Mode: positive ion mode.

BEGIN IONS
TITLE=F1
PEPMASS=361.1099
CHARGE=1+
245.0627 999 C8H14NaO7+
361.1097 756 C13H22NaO10+ precursor
172.0965 122
154.0861 117
317.1178 102
258.0694 62
END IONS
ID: Ion formula probably C13H22NaO10+. (p = 0.55). tR 0.7 min.

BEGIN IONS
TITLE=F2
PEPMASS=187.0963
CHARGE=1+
88.0216 999
101.0595 899 C5H9O2+
97.0282 821 C5H5O2+
169.0858 277 C9H13O3+
83.0854 142 C6H11+
119.0602 136
87.0439 128 C4H7O2+
140.9943 115
98.9840 114
123.0801 112 C8H11O+
115.0384 104 C5H7O3+
127.0748 104 C7H11O2+
105.9341 94
116.0707 93
101.1380 63
118.9677 62
86.0350 61
169.0720 60
104.8697 59
90.9474 59
125.0707 58
142.0672 57
END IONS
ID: Ion formula probably C9H15O4+. (p = 0.56). tR 0.5 min.

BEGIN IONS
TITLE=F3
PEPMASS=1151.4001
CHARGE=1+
587.1938 999
319.0994 948 C11H20NaO9+
203.0524 553 C6H12NaO6+
107.0489 454 C7H7O+
481.1487 42 C26H25O9+
157.0470 40 C5H10NaO4+
END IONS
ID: Ion formula C48H72NaO30+; adduct and structure open. (p = 0.95). tR 1.4 min.

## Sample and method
Sample origin: Cucumis melo
MS platform: Q Exactive
Preparation in this study: Melon root extracts analysed by LC-MS/MS on a Q Exactive; root sections start, middle and end sampled 5 days after bacterization.
Time: 5 days
Treatment: Bacillus velezensis FZB42
Material: root, start section
Genotype: FZB42 fen mutant
Dataset: bacterized roots
Repository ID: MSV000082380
